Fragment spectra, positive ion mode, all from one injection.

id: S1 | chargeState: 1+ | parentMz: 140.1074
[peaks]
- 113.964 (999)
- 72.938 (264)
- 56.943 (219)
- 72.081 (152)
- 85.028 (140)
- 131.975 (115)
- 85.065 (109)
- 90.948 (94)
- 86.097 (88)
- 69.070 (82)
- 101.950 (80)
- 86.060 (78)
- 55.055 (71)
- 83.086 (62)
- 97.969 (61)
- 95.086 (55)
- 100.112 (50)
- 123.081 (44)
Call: Tentative composition C8H14NO+. Much of the strong signal is not assigned to this ion. tR 161 s.

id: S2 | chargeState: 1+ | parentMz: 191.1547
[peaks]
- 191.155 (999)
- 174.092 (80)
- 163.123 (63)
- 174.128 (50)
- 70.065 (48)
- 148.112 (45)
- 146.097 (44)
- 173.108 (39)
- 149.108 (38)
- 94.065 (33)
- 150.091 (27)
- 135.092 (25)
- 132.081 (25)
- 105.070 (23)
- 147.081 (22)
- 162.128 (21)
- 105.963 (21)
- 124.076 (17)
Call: Composition C12H19N2+; not identified further. Confidence 0.97. tR 174 s.
Assigned peaks: 70.065 C4H8N+ | 94.065 C6H8N+ (C6H11N lost) | 105.070 C8H9+ (C4H10N2 lost) | 132.081 C9H10N+ (C3H9N lost) | 135.092 C8H11N2+ (C4H8 lost) | 146.097 C10H12N+ (C2H7N lost) | 148.112 C10H14N+ (C2H5N lost) | 149.108 C9H13N2+ (C3H6 lost) | 162.128 C11H16N+ (CH3N lost) | 163.123 C10H15N2+ (C2H4 lost) | 174.128 C12H16N+ (NH3 lost) | 191.155 C12H19N2+ (precursor)

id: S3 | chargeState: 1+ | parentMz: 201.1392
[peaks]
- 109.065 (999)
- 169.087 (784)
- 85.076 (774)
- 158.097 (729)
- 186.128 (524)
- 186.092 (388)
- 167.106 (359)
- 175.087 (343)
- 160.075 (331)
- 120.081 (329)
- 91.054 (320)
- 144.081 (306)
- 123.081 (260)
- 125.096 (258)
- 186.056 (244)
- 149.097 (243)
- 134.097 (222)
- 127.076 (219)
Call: Composition C13H17N2+; not identified further. A better scan would help confirm this. Much of the strong signal is not assigned to this ion. tR 170 s.

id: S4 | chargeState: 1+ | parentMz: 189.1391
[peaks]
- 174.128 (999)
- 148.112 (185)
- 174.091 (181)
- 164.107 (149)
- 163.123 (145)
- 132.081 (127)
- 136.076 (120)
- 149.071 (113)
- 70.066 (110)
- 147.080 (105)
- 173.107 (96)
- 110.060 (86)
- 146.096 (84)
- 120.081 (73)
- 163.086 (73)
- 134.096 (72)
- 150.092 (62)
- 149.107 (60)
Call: Tentative composition C12H17N2+. tR 168 s.

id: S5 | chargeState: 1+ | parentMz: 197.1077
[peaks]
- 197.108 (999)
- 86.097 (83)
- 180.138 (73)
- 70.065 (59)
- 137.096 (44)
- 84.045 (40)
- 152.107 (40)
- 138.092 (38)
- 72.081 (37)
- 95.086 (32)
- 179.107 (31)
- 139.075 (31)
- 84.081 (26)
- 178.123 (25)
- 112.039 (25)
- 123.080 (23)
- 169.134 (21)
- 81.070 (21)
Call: Tentative composition C13H13N2+. This ion alone may not settle the call. tR 174 s.

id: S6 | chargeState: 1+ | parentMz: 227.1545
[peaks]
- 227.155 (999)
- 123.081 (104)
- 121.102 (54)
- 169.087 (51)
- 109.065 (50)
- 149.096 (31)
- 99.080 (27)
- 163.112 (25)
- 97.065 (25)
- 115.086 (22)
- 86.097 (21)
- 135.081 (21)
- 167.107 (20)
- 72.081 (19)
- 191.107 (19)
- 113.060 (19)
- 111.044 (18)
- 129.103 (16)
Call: Tentative composition C15H19N2+. A better scan would help confirm this. tR 175 s.

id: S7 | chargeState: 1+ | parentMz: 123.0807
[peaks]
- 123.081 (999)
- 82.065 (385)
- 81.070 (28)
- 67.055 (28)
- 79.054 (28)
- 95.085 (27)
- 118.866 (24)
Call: Composition C8H11O+; not identified further. tR 165 s.

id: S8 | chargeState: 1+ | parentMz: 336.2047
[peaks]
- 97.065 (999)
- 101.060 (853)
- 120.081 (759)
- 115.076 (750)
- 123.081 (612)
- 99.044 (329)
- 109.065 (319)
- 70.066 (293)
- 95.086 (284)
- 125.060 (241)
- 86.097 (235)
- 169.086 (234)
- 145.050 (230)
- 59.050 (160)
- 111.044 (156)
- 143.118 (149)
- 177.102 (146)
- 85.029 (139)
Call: Small ions: 143.118 C7H15N2O+, 125.060 C7H9O2+, 123.081 C8H11O+, 120.081 C8H10N+, 115.076 C6H11O2+, 111.044 C6H7O2+, 109.065 C7H9O+, 101.060 C5H9O2+, 99.044 C5H7O2+, 97.065 C6H9O+, 95.086 C7H11+, 86.097 C5H12N+, 85.029 C4H5O2+, 70.066 C4H8N+, 59.050 C3H7O+. tR 168 s.

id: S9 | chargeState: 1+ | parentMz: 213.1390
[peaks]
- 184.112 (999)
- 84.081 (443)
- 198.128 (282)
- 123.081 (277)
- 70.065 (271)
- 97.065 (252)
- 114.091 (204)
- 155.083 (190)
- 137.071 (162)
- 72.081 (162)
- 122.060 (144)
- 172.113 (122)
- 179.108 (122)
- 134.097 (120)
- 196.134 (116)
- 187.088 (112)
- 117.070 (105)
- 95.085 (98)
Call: [M+H]+ of C14H16N2; best candidate, uncertain: 1,2-diphenylethane-1,2-diamine, NC(c1ccccc1)C(N)c1ccccc1. A better scan would help confirm this. Confidence 0.68. tR 173 s.
Structure candidates for C14H16N2 [M+H]+, most likely first: 1,2-diphenylethane-1,2-diamine, NC(c1ccccc1)C(N)c1ccccc1 (68%) | not listed (32%)
Assigned peaks: 70.065 C4H8N+ | 72.081 C4H10N+ | 84.081 C5H10N+ | 95.085 C7H11+ | 117.070 C9H9+ (C5H8N2 lost) | 134.097 C9H12N+ (C5H5N lost) | 172.113 C12H14N+ (C2H3N lost) | 184.112 C13H14N+ (CH3N lost)

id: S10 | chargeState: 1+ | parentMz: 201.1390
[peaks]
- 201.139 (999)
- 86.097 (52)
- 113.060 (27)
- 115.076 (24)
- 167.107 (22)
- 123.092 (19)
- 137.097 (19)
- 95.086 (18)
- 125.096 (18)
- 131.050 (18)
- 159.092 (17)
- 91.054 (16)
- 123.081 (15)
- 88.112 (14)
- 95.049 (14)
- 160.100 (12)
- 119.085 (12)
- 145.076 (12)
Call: Composition C13H17N2+; not identified further. A better scan would help confirm this. tR 175 s.

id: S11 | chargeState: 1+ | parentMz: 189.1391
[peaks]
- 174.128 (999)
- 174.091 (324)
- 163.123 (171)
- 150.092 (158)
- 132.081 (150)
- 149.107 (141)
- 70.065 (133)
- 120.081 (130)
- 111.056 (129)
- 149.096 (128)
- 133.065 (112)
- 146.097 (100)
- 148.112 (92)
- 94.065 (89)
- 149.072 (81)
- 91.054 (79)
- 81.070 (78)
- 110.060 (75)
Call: Tentative composition C12H17N2+. tR 164 s.

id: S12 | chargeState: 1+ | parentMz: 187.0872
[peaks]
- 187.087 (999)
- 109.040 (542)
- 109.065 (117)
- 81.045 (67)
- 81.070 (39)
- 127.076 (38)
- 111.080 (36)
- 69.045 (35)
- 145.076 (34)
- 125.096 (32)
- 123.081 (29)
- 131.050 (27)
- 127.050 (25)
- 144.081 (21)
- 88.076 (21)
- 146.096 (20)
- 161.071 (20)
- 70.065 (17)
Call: C11H11N2O+; most likely C11H10N2O as [M+H]+. No structure assigned. Confidence 0.76. tR 169 s.
Assigned peaks: 69.045 C3H5N2+ | 81.045 C4H5N2+ | 109.040 C5H5N2O+ (C6H6 lost) | 109.065 C7H9O+ (C4H2N2 lost) | 131.050 C9H7O+ (C2H4N2 lost) | 145.076 C9H9N2+ (C2H2O lost) | 187.087 C11H11N2O+ (precursor)

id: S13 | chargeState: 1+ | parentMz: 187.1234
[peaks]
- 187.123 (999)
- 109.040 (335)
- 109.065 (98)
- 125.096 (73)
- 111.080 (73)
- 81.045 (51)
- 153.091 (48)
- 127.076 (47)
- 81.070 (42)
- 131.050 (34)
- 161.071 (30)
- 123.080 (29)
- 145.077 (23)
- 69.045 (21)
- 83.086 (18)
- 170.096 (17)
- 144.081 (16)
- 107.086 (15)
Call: Composition C12H15N2+; not identified further. A better scan would help confirm this. tR 168 s.

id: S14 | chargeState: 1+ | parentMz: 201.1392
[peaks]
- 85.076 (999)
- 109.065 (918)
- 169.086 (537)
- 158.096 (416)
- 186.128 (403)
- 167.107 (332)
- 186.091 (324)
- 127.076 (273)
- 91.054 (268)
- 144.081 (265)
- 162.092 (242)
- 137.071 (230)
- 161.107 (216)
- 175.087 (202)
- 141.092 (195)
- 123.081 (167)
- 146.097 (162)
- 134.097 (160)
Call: Composition C13H17N2+; not identified further. A better scan would help confirm this. Much of the strong signal is not assigned to this ion. tR 170 s.

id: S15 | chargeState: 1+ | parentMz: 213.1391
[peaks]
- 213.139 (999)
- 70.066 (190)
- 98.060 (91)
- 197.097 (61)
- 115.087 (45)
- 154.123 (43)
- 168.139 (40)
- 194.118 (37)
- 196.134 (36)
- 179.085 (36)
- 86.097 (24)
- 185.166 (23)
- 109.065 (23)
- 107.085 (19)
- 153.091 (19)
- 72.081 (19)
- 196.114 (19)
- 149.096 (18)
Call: Composition C14H17N2+; not identified further. A better scan would help confirm this. tR 172 s.

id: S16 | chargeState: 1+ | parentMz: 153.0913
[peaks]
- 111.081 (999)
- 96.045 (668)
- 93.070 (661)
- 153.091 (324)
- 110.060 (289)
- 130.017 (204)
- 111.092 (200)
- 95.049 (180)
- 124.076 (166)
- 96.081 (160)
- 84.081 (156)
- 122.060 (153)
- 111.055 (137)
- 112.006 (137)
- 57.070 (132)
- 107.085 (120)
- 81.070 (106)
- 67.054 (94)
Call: Losses from the precursor: C2H2O to 111.081, CH2O2 to 107.085, C2H4O2 to 93.070. Small ions: 124.076 C7H10NO+, 122.060 C7H8NO+, 111.092 C6H11N2+, 111.081 C7H11O+, 111.055 C5H7N2O+, 110.060 C6H8NO+, 107.085 C8H11+, 96.081 C6H10N+, 96.045 C5H6NO+, 95.049 C6H7O+, 93.070 C7H9+, 84.081 C5H10N+, 81.070 C6H9+, 67.054 C5H7+, 57.070 C4H9+. tR 165 s.

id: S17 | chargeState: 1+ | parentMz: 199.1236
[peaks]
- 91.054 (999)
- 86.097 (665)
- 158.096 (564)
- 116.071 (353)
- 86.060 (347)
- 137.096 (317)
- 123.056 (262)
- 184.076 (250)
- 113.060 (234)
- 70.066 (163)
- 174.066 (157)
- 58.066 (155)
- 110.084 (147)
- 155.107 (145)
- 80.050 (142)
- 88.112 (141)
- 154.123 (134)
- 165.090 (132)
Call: Candidate ion formulas, none certain: C13H15N2+ (45% of fragment height). If right, neutral C13H14N2, [M+H]+. Under C13H15N2+: assigned ions: 158.096 C11H12N+, 91.054 C7H7+, 80.050 C5H6N+, 70.066 C4H8N+, 58.066 C3H8N+. tR 172 s.

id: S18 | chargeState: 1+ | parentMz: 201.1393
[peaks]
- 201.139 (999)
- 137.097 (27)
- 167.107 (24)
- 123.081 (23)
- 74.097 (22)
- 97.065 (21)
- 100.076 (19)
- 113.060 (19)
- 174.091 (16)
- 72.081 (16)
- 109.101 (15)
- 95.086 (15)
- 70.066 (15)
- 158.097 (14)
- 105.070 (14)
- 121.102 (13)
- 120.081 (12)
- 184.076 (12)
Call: Small ions: 158.097 C11H12N+, 121.102 C9H13+, 120.081 C8H10N+, 109.101 C8H13+, 105.070 C8H9+, 95.086 C7H11+, 70.066 C4H8N+. tR 169 s.

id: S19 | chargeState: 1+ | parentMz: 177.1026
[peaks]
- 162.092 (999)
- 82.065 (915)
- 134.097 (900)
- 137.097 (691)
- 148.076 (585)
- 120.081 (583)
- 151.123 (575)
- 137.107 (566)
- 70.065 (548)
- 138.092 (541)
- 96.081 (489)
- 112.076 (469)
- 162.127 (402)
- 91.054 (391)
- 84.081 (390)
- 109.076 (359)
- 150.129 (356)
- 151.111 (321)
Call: Tentative composition C10H13N2O+. Confidence 0.67. tR 171 s.
Structure candidates for C10H14N2O2 [M+H-H2O]+, most likely first: O=C1C2CCCN2C(=O)C2CCCN12 (14%) | not listed (86%)
Assigned peaks: 70.065 C4H8N+ | 82.065 C5H8N+ (C5H5NO lost) | 84.081 C5H10N+ (C5H3NO lost) | 91.054 C7H7+ (C3H6N2O lost) | 96.081 C6H10N+ (C4H3NO lost) | 109.076 C6H9N2+ (C4H4O lost) | 112.076 C6H10NO+ (C4H3N lost) | 120.081 C8H10N+ (C2H3NO lost) | 134.097 C9H12N+ (HNCO lost) | 137.097 C9H13O+ (CN2 lost) | 138.092 C8H12NO+ (C2HN lost) | 148.076 C9H10NO+ (CH3N lost)

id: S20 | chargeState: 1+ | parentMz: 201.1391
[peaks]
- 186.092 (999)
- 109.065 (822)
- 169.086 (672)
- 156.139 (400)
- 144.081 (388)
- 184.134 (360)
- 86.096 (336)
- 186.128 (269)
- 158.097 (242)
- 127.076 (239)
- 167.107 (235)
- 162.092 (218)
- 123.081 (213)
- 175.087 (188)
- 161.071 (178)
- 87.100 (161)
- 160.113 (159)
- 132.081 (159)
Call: Tentative composition C13H17N2+. A better scan would help confirm this. Much of the strong signal is not assigned to this ion. tR 176 s.

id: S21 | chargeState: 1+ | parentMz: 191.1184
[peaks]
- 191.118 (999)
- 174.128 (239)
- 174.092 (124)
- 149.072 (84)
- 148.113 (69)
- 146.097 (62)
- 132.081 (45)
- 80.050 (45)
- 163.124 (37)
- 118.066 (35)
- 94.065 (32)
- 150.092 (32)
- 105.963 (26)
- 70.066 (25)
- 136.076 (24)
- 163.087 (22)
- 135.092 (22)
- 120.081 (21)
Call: Tentative composition C11H15N2O+. Confidence 0.89. tR 171 s.
Assigned peaks: 70.066 C4H8N+ | 80.050 C5H6N+ | 94.065 C6H8N+ (C5H7NO lost) | 118.066 C8H8N+ (C3H7NO lost) | 120.081 C8H10N+ (C3H5NO lost) | 132.081 C9H10N+ (C2H5NO lost) | 135.092 C8H11N2+ (C3H4O lost) | 136.076 C8H10NO+ (C3H5N lost) | 146.097 C10H12N+ (CH3NO lost) | 148.113 C10H14N+ (HNCO lost) | 149.072 C8H9N2O+ (C3H6 lost) | 150.092 C9H12NO+ (C2H3N lost) | 163.087 C9H11N2O+ (C2H4 lost) | 163.124 C10H15N2+ (CO lost) | 174.092 C11H12NO+ (NH3 lost) | 191.118 C11H15N2O+ (precursor)

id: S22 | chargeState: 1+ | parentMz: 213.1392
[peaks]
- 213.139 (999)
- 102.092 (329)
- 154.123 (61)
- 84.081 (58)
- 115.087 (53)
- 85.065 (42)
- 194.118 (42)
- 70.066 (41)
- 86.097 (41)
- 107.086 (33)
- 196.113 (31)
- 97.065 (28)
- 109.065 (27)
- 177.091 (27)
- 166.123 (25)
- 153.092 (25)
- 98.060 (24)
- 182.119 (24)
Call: Composition C14H17N2+; not identified further. A better scan would help confirm this. tR 166 s.

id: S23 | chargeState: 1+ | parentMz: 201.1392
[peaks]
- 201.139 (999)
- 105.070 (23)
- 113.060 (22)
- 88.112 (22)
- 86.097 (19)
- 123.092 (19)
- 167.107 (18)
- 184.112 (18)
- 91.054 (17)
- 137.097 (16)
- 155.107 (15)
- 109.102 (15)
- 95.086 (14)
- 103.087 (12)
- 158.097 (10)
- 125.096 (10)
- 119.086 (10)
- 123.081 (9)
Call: Composition C13H17N2+; not identified further. tR 164 s.

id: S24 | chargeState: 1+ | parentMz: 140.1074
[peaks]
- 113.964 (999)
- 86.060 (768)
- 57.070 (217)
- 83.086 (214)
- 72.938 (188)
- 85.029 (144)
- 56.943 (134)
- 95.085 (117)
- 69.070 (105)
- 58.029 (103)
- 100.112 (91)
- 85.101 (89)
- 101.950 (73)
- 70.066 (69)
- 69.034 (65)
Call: Tentative composition C8H14NO+. Confidence 0.66. tR 172 s.
Assigned peaks: 57.070 C4H9+ (C4H5NO lost) | 58.029 C2H4NO+ (C6H10 lost) | 69.034 C4H5O+ (C4H9N lost) | 69.070 C5H9+ (C3H5NO lost) | 70.066 C4H8N+ (C4H6O lost) | 83.086 C6H11+ (C2H3NO lost) | 85.101 C6H13+ (C2HNO lost) | 86.060 C4H8NO+ (C4H6 lost) | 95.085 C7H11+ (CH3NO lost)

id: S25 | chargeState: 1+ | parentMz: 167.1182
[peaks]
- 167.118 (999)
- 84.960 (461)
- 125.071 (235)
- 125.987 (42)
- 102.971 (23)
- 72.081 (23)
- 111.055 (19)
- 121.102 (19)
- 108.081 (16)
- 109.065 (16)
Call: Composition C9H15N2O+; not identified further. tR 167 s.

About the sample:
Organism: Homo sapiens
Mass spectrometer: Q Exactive
Study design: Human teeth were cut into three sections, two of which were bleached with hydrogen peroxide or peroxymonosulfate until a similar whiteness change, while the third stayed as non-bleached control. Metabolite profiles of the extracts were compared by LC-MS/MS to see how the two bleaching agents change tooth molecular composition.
Treatment: hydrogen peroxide bleaching
Material: tooth crown (enamel and dentin)
Method: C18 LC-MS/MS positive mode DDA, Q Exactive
Dataset: phase 3 300 human teeth samples
